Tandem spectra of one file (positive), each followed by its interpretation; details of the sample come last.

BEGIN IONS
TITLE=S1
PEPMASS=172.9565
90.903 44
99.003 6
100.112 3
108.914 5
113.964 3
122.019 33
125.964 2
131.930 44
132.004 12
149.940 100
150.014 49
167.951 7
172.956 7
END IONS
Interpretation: Likely iron adduct ion: FeC4H6N2Cl+. Confidence 0.97. Observed at 13.1 min.

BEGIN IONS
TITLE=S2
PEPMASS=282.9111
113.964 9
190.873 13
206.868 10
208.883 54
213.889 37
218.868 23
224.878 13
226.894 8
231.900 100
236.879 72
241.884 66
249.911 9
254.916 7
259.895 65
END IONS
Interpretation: Likely inorganic or metal-containing ion. Confidence 0.80. Observed at 13.2 min.

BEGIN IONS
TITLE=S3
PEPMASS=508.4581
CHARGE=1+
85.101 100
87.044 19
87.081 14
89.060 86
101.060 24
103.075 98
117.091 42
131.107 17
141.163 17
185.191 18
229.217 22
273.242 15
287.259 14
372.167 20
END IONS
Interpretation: Small ions: 141.163 C10H21+, 131.107 C7H15O2+, 117.091 C6H13O2+, 103.075 C5H11O2+, 101.060 C5H9O2+, 89.060 C4H9O2+, 87.081 C5H11O+, 87.044 C4H7O2+, 85.101 C6H13+. No confident formula. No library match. Observed at 12.9 min.

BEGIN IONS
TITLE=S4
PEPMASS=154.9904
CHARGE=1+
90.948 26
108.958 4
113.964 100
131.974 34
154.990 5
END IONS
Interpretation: Likely inorganic or metal-containing ion. Confidence 0.80. Observed at 13.1 min.

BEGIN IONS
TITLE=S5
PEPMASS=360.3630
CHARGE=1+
91.054 9 C7H7+
117.070 3
119.086 100 C9H11+
240.269 15 C16H34N+
242.285 3
268.301 3
360.363 76 C25H46N+ precursor
END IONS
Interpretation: [M]+ of C25H46N; a weak lead is (4-ethylphenyl)methyl-dimethyl-tetradecylazanium, CCCCCCCCCCCCCC[N+](C)(C)Cc1ccc(CC)cc1 or something close to it. Class: Benzene and substituted derivatives. Confidence 0.62. Observed at 12.3 min.
Structure candidates for C25H46N [M]+, most likely first: (4-ethylphenyl)methyl-dimethyl-tetradecylazanium, CCCCCCCCCCCCCC[N+](C)(C)Cc1ccc(CC)cc1 0.62 | something else 0.38

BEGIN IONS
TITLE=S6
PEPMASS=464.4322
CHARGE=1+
85.101 22 C6H13+
89.060 100
97.101 6 C7H13+
99.117 3
107.071 8 C4H11O3+
117.091 3
133.086 44
151.097 7 C6H15O4+
177.112 9
185.154 5 C11H21O2+
186.157 6
195.123 31 C8H19O5+
447.405 29 C26H55O5+
464.427 11 C26H58NO5+ precursor
END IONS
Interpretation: [M+NH4]+ of C26H54O5; a weak lead is 2-[2-[2-(2-octadecoxyethoxy)ethoxy]ethoxy]ethanol, CCCCCCCCCCCCCCCCCCOCCOCCOCCOCCO or something close to it. Class: Organooxygen compounds. Confidence 0.69. Observed at 12.7 min.
Structure candidates for C26H54O5 [M+NH4]+, most likely first: 2-[2-[2-(2-octadecoxyethoxy)ethoxy]ethoxy]ethanol, CCCCCCCCCCCCCCCCCCOCCOCCOCCOCCO 0.69 | something else 0.31

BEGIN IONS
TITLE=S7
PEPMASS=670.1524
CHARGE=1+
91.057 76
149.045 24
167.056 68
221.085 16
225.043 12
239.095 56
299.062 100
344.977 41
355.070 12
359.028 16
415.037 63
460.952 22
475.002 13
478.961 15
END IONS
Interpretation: Likely siloxane background ion. Confidence 0.95. Observed at 12.6 min.

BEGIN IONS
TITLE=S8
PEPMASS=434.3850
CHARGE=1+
81.070 3
85.101 23 C6H13+
89.060 5
95.086 7 C7H11+
103.075 4
113.096 7 C7H13O+
129.091 9 C7H13O2+
131.108 3
143.107 7 C8H15O2+
152.145 3
157.122 100 C9H17O2+
170.154 21 C10H20NO+
171.138 5 C10H19O2+
434.381 14 C24H52NO5+ precursor
END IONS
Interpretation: Ion formula probably C24H52NO5+. This ion alone may not settle the call. Confidence 0.56. Observed at 12.1 min.

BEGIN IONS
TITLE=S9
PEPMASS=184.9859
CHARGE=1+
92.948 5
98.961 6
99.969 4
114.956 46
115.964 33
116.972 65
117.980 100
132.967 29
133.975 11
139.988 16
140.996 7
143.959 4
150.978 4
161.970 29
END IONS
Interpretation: Likely inorganic or metal-containing ion. Confidence 0.80. Observed at 13.1 min.

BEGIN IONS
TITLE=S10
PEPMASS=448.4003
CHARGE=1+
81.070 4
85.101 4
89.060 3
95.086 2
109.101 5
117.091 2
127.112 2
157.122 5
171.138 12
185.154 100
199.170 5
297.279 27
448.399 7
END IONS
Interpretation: Ranked ion formulas (unconfirmed): C25H54NO5+ (88% of fragment height). Top candidate: [M+NH4]+ of C25H50O5. If C25H54NO5+: main product ions: 199.170 C12H23O2+, 185.154 C11H21O2+, 171.138 C10H19O2+, 157.122 C9H17O2+, 109.101 C8H13+. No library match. Observed at 12.2 min.

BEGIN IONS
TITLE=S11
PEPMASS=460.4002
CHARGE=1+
81.070 6 C6H9+
83.049 100 C5H7O+
83.086 9 C6H11+
85.065 9 C5H9O+
85.101 13 C6H13+
89.060 6
95.085 7 C7H11+
101.096 8 C6H13O+
139.112 10 C9H15O+
141.091 9 C8H13O2+
183.138 91 C11H19O2+
197.154 10 C12H21O2+
261.243 9 C15H33O3+
460.401 17 C26H54NO5+ precursor
END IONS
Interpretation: Ion formula probably C26H54NO5+. Confidence 0.51. Observed at 12.3 min.

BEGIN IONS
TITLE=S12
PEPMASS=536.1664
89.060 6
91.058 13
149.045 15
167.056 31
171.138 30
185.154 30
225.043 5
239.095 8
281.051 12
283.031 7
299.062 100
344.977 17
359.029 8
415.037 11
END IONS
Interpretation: Small ions: 171.138 C10H19O2+, 89.060 C4H9O2+. No confident formula. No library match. Observed at 12.1 min.

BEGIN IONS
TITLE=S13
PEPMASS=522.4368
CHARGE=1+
83.086 19 C6H11+
85.101 100 C6H13+
87.044 25 C4H7O2+
87.081 16 C5H11O+
89.060 82
99.117 19 C7H15+
101.060 29 C5H9O2+
103.075 39 C5H11O2+
117.091 29 C6H13O2+
131.107 16 C7H15O2+
161.118 17 C8H17O3+
171.138 28 C10H19O2+
229.216 21 C14H29O2+
243.232 32 C15H31O2+
END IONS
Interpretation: Likely formula C28H56O7 ([M+NH4]+, ion C28H60NO7+). Confidence 0.87. Observed at 12.1 min.

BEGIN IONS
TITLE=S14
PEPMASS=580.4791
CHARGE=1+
81.070 4
83.086 4 C6H11+
85.101 25 C6H13+
89.060 38
99.117 4
131.107 5 C7H15O2+
133.086 4
141.164 4
157.122 11 C9H17O2+
171.138 100 C10H19O2+
185.154 56 C11H21O2+
199.169 10 C12H23O2+
229.217 7 C14H29O2+
580.480 5 C31H66NO8+ precursor
END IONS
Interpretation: [M+NH4]+ of C31H62O8; a weak lead is CCCCCCCCCCOCCOCCOCCOCCOCCOCCOC(=O)CCCCCCCC or something close to it. Confidence 0.50. Observed at 12.0 min.
Structure candidates for C31H62O8 [M+NH4]+, most likely first: CCCCCCCCCCOCCOCCOCCOCCOCCOCCOC(=O)CCCCCCCC 0.11 | something else 0.89

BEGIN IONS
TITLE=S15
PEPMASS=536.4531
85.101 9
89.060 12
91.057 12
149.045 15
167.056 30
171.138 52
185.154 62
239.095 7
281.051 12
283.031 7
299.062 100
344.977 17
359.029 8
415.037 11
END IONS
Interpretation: Small ions: 171.138 C10H19O2+, 89.060 C4H9O2+, 85.101 C6H13+. No confident formula. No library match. Observed at 12.1 min.

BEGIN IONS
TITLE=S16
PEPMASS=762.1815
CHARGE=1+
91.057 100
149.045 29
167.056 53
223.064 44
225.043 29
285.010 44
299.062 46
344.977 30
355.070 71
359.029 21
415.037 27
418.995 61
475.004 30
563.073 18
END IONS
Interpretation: Likely siloxane background ion. Confidence 0.95. Observed at 12.1 min.

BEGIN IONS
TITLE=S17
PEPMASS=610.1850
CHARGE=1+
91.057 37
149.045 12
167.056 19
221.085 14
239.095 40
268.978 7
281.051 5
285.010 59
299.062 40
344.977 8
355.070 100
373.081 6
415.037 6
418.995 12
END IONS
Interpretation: Likely siloxane background ion. Confidence 0.95. Observed at 12.3 min.

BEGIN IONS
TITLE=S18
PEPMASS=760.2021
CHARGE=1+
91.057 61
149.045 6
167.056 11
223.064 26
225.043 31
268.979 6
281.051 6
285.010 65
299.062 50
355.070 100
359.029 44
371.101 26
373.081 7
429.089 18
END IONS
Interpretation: Likely siloxane background ion. Confidence 0.95. Observed at 12.8 min.

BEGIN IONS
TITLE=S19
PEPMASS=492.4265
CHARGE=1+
85.101 24 C6H13+
89.060 7
99.117 2
101.060 3
117.091 3
127.112 2
133.086 3
141.164 3
143.107 4 C8H15O2+
157.123 11 C9H17O2+
171.138 100 C10H19O2+
185.154 9 C11H21O2+
END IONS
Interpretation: Ion formula probably C27H58NO6+. This ion alone may not settle the call. Confidence 0.81. Observed at 12.2 min.

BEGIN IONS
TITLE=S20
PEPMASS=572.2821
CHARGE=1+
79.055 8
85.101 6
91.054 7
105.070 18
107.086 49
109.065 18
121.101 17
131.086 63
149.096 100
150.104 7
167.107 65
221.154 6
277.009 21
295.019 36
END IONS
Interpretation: Small ions: 149.096 C10H13O+, 131.086 C10H11+, 121.101 C9H13+, 109.065 C7H9O+, 107.086 C8H11+, 105.070 C8H9+, 91.054 C7H7+, 85.101 C6H13+, 79.055 C6H7+. Ranked ion formulas (unconfirmed): C26H42N3O11+ (97% of fragment height). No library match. Observed at 12.1 min.

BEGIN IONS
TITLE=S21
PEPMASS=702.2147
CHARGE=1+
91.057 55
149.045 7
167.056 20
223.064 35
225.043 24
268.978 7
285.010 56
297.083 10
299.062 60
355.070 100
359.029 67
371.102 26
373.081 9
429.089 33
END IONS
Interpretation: Likely siloxane background ion. Confidence 0.95. Observed at 12.0 min.

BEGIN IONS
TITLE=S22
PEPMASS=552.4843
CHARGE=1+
85.101 23 C6H13+
87.044 7 C4H7O2+
89.060 100
97.102 7 C7H13+
103.076 10 C5H11O2+
111.117 6 C8H15+
133.086 45
140.888 4
177.112 18
283.176 11 C12H27O7+
385.177 9
499.357 5
535.456 8 C30H63O7+
545.147 5
END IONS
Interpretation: [M+NH4]+ of C30H62O7; a weak lead is CCCCCCCCCCCCCCCCCCOCCOCCOCCOCCOCCOCCO or something close to it. Class: Organooxygen compounds. Confidence 0.63. Observed at 12.7 min.
Structure candidates for C30H62O7 [M+NH4]+, most likely first: CCCCCCCCCCCCCCCCCCOCCOCCOCCOCCOCCOCCO 0.63 | something else 0.37

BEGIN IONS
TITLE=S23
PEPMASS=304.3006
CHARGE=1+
80.050 2 C5H6N+
90.977 35
91.054 34 C7H7+
95.085 1
137.132 1
167.993 3
191.951 1
212.237 18 C14H30N+
236.908 2
258.885 3
268.189 1
304.300 100 C21H38N+ precursor
END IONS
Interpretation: Composition C21H38N+; not identified further. Class: Benzene and substituted derivatives. Confidence 0.98. Observed at 13.1 min.

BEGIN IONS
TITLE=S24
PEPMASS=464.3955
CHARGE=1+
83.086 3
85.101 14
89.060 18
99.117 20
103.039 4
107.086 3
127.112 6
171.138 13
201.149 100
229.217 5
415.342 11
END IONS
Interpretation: Ranked ion formulas (unconfirmed): C25H54NO6+ (96% of fragment height). Top candidate: [M+NH4]+ of C25H50O6. If C25H54NO6+: fragments: 415.342 C24H47O5+, 229.217 C14H29O2+, 201.149 C11H21O3+, 171.138 C10H19O2+, 127.112 C8H15O+, 99.117 C7H15+, 85.101 C6H13+. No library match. Observed at 12.0 min.

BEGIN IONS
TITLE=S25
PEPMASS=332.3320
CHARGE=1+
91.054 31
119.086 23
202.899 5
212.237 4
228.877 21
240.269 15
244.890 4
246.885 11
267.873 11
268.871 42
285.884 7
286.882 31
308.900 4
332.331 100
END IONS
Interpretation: Ion formula probably C23H42N+. Observed at 13.1 min.

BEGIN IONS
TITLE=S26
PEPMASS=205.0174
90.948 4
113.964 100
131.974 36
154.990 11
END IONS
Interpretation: Likely inorganic or metal-containing ion. Confidence 0.80. Observed at 13.1 min.

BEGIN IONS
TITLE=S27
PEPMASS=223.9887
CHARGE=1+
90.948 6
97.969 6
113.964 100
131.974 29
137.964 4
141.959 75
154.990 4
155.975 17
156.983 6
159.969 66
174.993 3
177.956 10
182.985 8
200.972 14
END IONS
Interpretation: Likely inorganic or metal-containing ion. Confidence 0.80. Observed at 13.1 min.

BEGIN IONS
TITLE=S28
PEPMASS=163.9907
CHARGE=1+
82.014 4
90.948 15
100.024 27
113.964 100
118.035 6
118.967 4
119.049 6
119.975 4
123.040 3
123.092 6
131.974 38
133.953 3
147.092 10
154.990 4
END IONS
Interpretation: Likely iron adduct ion: FeC5H6N3+. Confidence 0.90. Observed at 13.1 min.

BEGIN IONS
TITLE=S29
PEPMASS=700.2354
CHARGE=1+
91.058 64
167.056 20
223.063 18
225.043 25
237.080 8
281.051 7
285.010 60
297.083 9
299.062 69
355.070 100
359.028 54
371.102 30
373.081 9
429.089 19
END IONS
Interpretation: Likely siloxane background ion. Confidence 0.95. Observed at 12.8 min.

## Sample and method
Source given for the study: environmental samples
Mass spectrometer: Q Exactive
Preparation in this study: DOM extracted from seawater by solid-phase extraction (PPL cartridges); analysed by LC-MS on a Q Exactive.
Sample: method: Q Exactive LC-MS; material: coral reef seawater dissolved organic matter; setting: coral reef; extract: solid-phase extraction (PPL)
Title: DOM - Curacao Coral Reef
